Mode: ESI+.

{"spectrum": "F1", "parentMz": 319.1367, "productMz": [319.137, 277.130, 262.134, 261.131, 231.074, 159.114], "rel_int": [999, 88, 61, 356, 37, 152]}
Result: Ion formula probably C12H24NaO8+. Confidence 0.90. Retention 118 s.
Assigned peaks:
  319.137: C12H24NaO8+ precursor
  261.131: C10H22NaO6+ (loss of C2H2O2)

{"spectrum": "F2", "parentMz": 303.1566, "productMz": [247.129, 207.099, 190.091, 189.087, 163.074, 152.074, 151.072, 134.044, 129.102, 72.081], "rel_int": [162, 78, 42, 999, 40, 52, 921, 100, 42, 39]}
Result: Ion C14H19N6O2+, likely [M+H]+ of C14H18N6O2; structure open. Confidence 0.80. Retention 128 s.
Assigned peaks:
  247.129: C11H15N6O+ (loss of C3H4O)
  189.087: C8H9N6+ (loss of C6H10O2)
  129.102: C6H13N2O+ (loss of C8H6N4O)

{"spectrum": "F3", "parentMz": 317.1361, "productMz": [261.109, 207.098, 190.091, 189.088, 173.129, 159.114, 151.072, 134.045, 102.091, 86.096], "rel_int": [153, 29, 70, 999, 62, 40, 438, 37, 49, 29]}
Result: Tentative formulas, best first: C16H22NaO5+ 0.12. Retention 135 s.

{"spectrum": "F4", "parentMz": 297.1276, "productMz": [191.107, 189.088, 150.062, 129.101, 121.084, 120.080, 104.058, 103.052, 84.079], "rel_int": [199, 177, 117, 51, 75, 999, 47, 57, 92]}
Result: Tentatively H-Phe-Met-OH, CSCCC(NC(=O)C(N)Cc1ccccc1)C(=O)O or a related isomer (C14H20N2O3S, [M+H]+). Confidence 0.65. Retention 137 s.
Structure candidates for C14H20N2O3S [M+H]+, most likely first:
  H-Phe-Met-OH, CSCCC(NC(=O)C(N)Cc1ccccc1)C(=O)O, p=0.65
  other, p=0.35
Assigned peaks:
  191.107: C12H15O2+ (loss of C2H6N2OS)
  129.101: C6H13N2O+ (loss of C8H8O2S)
  120.080: C8H10N+ (loss of C6H11NO3S)
  84.079: C5H10N+

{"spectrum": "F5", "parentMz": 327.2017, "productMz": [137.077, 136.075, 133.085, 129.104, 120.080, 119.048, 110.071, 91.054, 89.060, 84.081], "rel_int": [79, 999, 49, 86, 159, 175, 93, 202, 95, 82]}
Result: By mass alone: 120.080 C8H10N+, 91.054 C7H7+. Often a marker: 120.080 (phenylalanine immonium), 91.054 (benzyl or tropylium); isomers are possible. Retention 153 s.

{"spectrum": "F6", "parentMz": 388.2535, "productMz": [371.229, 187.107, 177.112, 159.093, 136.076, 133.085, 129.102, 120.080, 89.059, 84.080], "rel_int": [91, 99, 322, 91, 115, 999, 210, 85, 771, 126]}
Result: Likely Octaethylene glycol, OCCOCCOCCOCCOCCOCCOCCOCCO (C16H34O9, [M+NH4]+). Likely class: Organooxygen compounds. Confidence 0.83. Retention 167 s.
Structure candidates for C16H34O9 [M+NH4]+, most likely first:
  Octaethylene glycol, OCCOCCOCCOCCOCCOCCOCCOCCO, p=0.83
  other, p=0.17
Assigned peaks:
  177.112: C8H17O4+ (piece *CCOCCOCCOCCO)
  133.085: C6H13O3+ (piece *CCOCCOCCO)
  89.059: C4H9O2+ (piece *CCOCCO)

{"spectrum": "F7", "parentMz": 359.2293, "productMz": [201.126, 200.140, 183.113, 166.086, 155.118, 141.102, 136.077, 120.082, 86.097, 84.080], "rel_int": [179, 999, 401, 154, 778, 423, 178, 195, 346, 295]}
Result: Tentatively Asn-Ile-Leu, CCC(C)C(NC(=O)C(N)CC(N)=O)C(=O)NC(CC(C)C)C(=O)O or a related isomer (C16H30N4O5, [M+H]+). Likely class: Polypeptides. Confidence 0.52. Retention 172 s.
Assigned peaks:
  201.126: C14H17O+ (loss of C2H14N4O4)
  183.113: C9H15N2O2+ (loss of C7H16N2O3)
  166.086: C9H12NO2+ (loss of C7H19N3O3)
  141.102: C7H13N2O+
  84.080: C5H10N+

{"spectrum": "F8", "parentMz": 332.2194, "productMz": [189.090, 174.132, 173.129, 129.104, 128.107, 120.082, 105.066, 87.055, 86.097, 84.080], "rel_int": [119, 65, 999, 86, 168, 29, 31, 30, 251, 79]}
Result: Composition C15H30N3O5+; not identified further. Retention 172 s.

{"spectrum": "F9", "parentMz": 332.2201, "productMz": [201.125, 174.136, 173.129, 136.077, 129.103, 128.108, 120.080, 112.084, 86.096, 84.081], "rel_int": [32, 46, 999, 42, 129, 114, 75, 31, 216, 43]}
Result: By mass alone: 120.080 C8H10N+, 86.096 C5H12N+. Often a marker: 86.096 (leucine or isoleucine immonium); isomers are possible. Retention 174 s.

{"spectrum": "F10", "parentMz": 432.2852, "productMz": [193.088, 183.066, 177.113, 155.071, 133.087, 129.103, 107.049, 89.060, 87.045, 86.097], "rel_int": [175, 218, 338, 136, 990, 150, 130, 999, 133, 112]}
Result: By mass alone: 107.049 C7H7O+. Retention 178 s.

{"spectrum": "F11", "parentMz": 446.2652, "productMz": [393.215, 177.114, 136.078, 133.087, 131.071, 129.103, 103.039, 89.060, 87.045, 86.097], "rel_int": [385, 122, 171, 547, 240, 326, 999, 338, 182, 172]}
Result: By mass alone: 89.060 C4H9O2+, 86.097 C5H12N+. Often a marker: 89.060 (polyethylene glycol unit), 86.097 (leucine or isoleucine immonium); isomers are possible. Retention 180 s.

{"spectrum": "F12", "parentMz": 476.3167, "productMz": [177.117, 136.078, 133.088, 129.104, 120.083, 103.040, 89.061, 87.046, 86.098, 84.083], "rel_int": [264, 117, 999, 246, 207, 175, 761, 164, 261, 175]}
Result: No annotation. Retention 187 s.

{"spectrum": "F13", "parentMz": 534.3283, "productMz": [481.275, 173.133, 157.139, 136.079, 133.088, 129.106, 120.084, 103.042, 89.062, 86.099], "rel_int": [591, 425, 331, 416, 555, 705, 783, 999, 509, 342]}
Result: By mass alone: 173.133 C13H17+. Retention 195 s.

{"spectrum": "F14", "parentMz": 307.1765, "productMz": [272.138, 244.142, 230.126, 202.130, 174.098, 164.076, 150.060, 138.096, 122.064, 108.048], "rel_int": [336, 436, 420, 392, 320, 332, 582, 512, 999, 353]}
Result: Ion formula probably C15H23N4O3+. Much of the strong signal is not assigned to this ion. Retention 226 s.

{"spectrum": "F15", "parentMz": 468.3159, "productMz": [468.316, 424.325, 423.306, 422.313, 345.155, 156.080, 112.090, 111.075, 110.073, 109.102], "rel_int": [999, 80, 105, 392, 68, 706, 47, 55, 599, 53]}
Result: Losses from the precursor: CO2 to 424.325. By mass alone: 156.080 C11H10N+. Retention 242 s.

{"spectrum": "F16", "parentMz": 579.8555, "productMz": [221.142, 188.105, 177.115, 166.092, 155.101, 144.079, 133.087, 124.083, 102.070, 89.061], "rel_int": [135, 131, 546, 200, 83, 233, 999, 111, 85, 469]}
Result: By mass alone: 144.079 C10H10N+. Retention 243 s.

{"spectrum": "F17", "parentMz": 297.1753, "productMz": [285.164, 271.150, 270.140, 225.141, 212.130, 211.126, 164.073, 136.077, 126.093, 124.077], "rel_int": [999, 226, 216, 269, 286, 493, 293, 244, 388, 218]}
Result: Unknown. Retention 246 s.

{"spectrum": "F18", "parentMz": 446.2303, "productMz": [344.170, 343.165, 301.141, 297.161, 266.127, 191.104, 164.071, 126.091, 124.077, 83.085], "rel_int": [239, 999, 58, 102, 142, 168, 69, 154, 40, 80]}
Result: By mass alone: 126.091 C7H12NO+, 83.085 C6H11+. Retention 265 s.

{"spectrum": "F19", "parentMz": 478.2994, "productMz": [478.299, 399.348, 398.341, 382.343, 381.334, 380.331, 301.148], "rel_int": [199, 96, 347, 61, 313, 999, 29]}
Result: Ion formula probably C27H44NO4S+. Confidence 0.63. Retention 267 s.
Assigned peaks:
  478.299: C27H44NO4S+ precursor
  398.341: C27H44NO+ (loss of SO3)
  382.343: C27H44N+ (loss of O4S)
  380.331: C27H42N+ (loss of H2O4S)

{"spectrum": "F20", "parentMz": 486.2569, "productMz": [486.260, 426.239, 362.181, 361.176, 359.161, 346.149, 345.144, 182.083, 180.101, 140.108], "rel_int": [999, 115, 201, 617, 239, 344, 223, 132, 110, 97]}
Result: Ion C26H36N3O6+, likely [M+H]+ of C26H35N3O6; structure open. Confidence 0.76. Retention 282 s.
Assigned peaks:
  486.260: C26H36N3O6+ precursor
  361.176: C19H25N2O5+ (loss of C7H11NO)
  359.161: C24H23O3+ (loss of C2H13N3O3)
  346.149: C18H22N2O5+•
  345.144: C18H21N2O5+ (loss of C8H15NO)
  182.083: C12H10N2+•
  180.101: C10H14NO2+

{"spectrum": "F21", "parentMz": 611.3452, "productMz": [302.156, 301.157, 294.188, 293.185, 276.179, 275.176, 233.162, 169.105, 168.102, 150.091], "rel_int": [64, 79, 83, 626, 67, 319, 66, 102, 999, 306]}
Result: Ion formula probably C33H47N4O7+. Likely class: Tetrapyrroles and derivatives. This scan alone may not settle the call. Confidence 0.83. Retention 287 s.
Assigned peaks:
  301.157: C22H21O+
  293.185: C16H25N2O3+
  168.102: C9H14NO2+
  150.091: C9H12NO+

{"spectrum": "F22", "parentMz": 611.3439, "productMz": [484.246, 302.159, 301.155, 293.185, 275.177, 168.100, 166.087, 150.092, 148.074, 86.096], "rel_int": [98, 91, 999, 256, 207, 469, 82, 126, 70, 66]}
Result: Ion formula probably C33H47N4O7+. The call may need more than this one scan. Confidence 0.62. Retention 289 s.
Assigned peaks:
  484.246: C31H34NO4+ (loss of C2H13N3O3)
  301.155: C17H21N2O3+
  293.185: C16H25N2O3+
  150.092: C9H12NO+
  86.096: C5H12N+

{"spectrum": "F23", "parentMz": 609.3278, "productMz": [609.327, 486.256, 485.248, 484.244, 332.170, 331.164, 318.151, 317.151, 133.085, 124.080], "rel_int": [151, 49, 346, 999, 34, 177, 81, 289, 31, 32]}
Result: Ion formula probably C33H45N4O7+. This scan alone may not settle the call. Confidence 0.75. Retention 295 s.
Assigned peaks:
  609.327: C33H45N4O7+ precursor
  486.256: C26H36N3O6+ (loss of C7H9NO)
  331.164: C18H23N2O4+

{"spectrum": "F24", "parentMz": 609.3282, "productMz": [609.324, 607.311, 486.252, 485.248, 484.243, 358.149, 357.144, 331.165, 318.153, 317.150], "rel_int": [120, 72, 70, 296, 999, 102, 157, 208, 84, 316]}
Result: Ion C33H45N4O7+, likely [M+H]+ of C33H44N4O7; structure open. This scan alone may not settle the call. Confidence 0.79. Retention 297 s.
Assigned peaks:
  609.324: C33H45N4O7+ precursor
  484.243: C26H34N3O6+ (loss of C7H11NO)
  358.149: C19H22N2O5+•
  357.144: C19H21N2O5+
  331.165: C18H23N2O4+
  317.150: C20H19N3O+•

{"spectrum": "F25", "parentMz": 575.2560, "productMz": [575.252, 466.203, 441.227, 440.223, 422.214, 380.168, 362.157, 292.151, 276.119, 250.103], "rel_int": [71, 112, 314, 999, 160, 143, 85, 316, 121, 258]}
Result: Tentatively para-Hydroxyatorvastatin, CC(C)c1c(C(=O)Nc2ccc(O)cc2)c(-c2ccccc2)c(-c2ccc(F)cc2)n1CCC(O)CC(O)CC(=O)O (C33H35FN2O6, [M+H]+). Likely class: Pyrroles. Confidence 0.63. Retention 299 s.
Structure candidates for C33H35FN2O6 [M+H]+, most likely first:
  para-Hydroxyatorvastatin, CC(C)c1c(C(=O)Nc2ccc(O)cc2)c(-c2ccccc2)c(-c2ccc(F)cc2)n1CCC(O)CC(O)CC(=O)O, p=0.63
  ortho-Hydroxyatorvastatin, CC(C)c1c(C(=O)Nc2ccccc2O)c(-c2ccccc2)c(-c2ccc(F)cc2)n1CCC(O)CC(O)CC(=O)O, p=0.12
  other, p=0.25
Assigned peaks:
  575.252: C33H36FN2O6+ precursor
  466.203: C30H27FN2O2+•
  422.214: C29H27FN2+•
  380.168: C26H21FN2+•
  362.157: C19H24NO6+

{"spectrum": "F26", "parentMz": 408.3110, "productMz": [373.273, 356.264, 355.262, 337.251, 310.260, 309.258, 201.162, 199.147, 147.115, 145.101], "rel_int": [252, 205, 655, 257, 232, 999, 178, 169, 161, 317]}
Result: Tentatively 12-Ketolithocholic acid, CC(CCC(=O)O)C1CCC2C3CCC4CC(O)CCC4(C)C3CC(=O)C12C (C24H38O4, [M+NH4]+). Confidence 0.56. Retention 338 s.
Structure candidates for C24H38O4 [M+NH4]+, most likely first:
  12-Ketolithocholic acid, CC(CCC(=O)O)C1CCC2C3CCC4CC(O)CCC4(C)C3CC(=O)C12C, p=0.56
  7beta-Hydroxy-12-oxo-5beta-cholan-24-oic Acid, CC(CCC(=O)O)C1CCC2C3C(O)CC4CCCCC4(C)C3CC(=O)C12C, p=0.07
  3a,7k-chenodeoxy-cholic-acid, CC(CCC(=O)O)C1CCC2C3C(=O)CC4CC(O)CCC4(C)C3CCC12C, p=0.06
  other, p=0.31
Assigned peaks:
  373.273: C24H37O3+ (loss of H2O + NH3)
  355.262: C24H35O2+ (loss of 2 H2O + NH3)
  337.251: C24H33O+ (loss of H9NO3)
  199.147: C15H19+
  147.115: C11H15+
  145.101: C11H13+

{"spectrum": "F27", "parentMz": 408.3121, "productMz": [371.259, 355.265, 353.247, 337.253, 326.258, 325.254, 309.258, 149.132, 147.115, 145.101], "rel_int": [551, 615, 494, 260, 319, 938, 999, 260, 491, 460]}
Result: By mass alone: 149.132 C11H17+, 145.101 C11H13+. Retention 339 s.

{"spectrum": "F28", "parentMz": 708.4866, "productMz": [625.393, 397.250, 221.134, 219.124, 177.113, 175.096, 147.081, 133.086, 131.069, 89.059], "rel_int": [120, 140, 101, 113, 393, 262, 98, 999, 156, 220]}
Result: By mass alone: 133.086 C6H13O3+, 89.059 C4H9O2+. Often a marker: 133.086 (polyethylene glycol unit), 89.059 (polyethylene glycol unit); isomers are possible. Retention 367 s.

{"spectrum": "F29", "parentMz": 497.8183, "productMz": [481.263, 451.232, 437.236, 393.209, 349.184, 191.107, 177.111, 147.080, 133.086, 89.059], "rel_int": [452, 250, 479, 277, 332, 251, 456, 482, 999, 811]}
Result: By mass alone: 133.086 C6H13O3+, 89.059 C4H9O2+. Often a marker: 133.086 (polyethylene glycol unit), 89.059 (polyethylene glycol unit); isomers are possible. Retention 370 s.

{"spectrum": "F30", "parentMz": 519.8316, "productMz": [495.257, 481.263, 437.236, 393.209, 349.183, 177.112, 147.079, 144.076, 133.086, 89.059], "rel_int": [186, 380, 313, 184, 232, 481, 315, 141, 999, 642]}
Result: By mass alone: 144.076 C5H10N3O2+, 133.086 C6H13O3+, 89.059 C4H9O2+. Often a marker: 133.086 (polyethylene glycol unit), 89.059 (polyethylene glycol unit); isomers are possible. Retention 370 s.

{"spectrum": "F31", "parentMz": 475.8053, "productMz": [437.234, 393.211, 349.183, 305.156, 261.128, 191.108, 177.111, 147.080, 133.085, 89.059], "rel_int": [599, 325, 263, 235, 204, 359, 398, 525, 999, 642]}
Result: By mass alone: 133.085 C6H13O3+, 89.059 C4H9O2+. Often a marker: 133.085 (polyethylene glycol unit), 89.059 (polyethylene glycol unit); isomers are possible. Retention 370 s.

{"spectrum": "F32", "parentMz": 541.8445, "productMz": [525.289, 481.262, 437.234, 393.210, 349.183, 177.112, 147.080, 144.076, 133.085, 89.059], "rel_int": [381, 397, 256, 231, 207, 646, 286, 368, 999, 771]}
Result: By mass alone: 144.076 C5H10N3O2+, 133.085 C6H13O3+, 89.059 C4H9O2+. Often a marker: 133.085 (polyethylene glycol unit), 89.059 (polyethylene glycol unit); isomers are possible. Retention 372 s.

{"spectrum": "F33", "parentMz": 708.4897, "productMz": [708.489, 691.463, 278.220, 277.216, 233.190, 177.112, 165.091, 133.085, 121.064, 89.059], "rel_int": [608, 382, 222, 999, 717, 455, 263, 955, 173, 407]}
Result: Tentatively Octoxynol-11, CC(C)(C)CC(C)(C)c1ccc(OCCOCCOCCOCCOCCOCCOCCOCCOCCOCCOCCO)cc1 (C36H66O12, [M+NH4]+). Confidence 0.56. Retention 394 s.
Structure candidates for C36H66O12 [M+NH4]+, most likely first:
  Octoxynol-11, CC(C)(C)CC(C)(C)c1ccc(OCCOCCOCCOCCOCCOCCOCCOCCOCCOCCOCCO)cc1, p=0.56
  CCCCCCCCc1ccc(OCCOCCOCCOCCOCCOCCOCCOCCOCCOCCOCCO)cc1, p=0.08
  other, p=0.36
Assigned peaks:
  708.489: C36H70NO12+ precursor
  691.463: C36H67O12+ (loss of NH3)
  277.216: C18H29O2+
  233.190: C16H25O+
  177.112: C8H17O4+
  165.091: C10H13O2+
  133.085: C6H13O3+
  121.064: C8H9O+
  89.059: C4H9O2+

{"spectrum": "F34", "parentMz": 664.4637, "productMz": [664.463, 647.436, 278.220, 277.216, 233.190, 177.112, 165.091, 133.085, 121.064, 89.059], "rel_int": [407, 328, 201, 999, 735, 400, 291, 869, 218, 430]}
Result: Tentatively Oxtoxynol-10, CC(C)(C)CC(C)(C)c1ccc(OCCOCCOCCOCCOCCOCCOCCOCCOCCOCCO)cc1 (C34H62O11, [M+NH4]+). Confidence 0.59. Retention 396 s.
Structure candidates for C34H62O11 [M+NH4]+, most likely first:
  Oxtoxynol-10, CC(C)(C)CC(C)(C)c1ccc(OCCOCCOCCOCCOCCOCCOCCOCCOCCOCCO)cc1, p=0.59
  CCCCCCCCc1ccc(OCCOCCOCCOCCOCCOCCOCCOCCOCCOCCO)cc1, p=0.10
  CCCCCC(C)(C)c1ccc(OCCOCCOCCOCCOCCOCCOCCOCCOCCOCCO)cc1, p=0.04
  other, p=0.27
Assigned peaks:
  664.463: C34H66NO11+ precursor
  647.436: C34H63O11+ (loss of NH3)
  277.216: C18H29O2+
  233.190: C16H25O+
  177.112: C8H17O4+
  165.091: C10H13O2+
  133.085: C6H13O3+
  121.064: C8H9O+
  89.059: C4H9O2+

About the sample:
Organism: Homo sapiens
Instrument: maXis
Preparation in this study: Feces extracted in 50% MeOH with sulfamethazine, diluted 10x, C18 reversed-phase UHPLC on a Bruker maXis Impact QTOF.
This injection: method: C18 RP-UHPLC, Bruker maXis Impact; treatment: with buffer; clinical group: HIV infection with opioid and methamphetamine addiction; extract: 50% methanol; material: feces
Dataset: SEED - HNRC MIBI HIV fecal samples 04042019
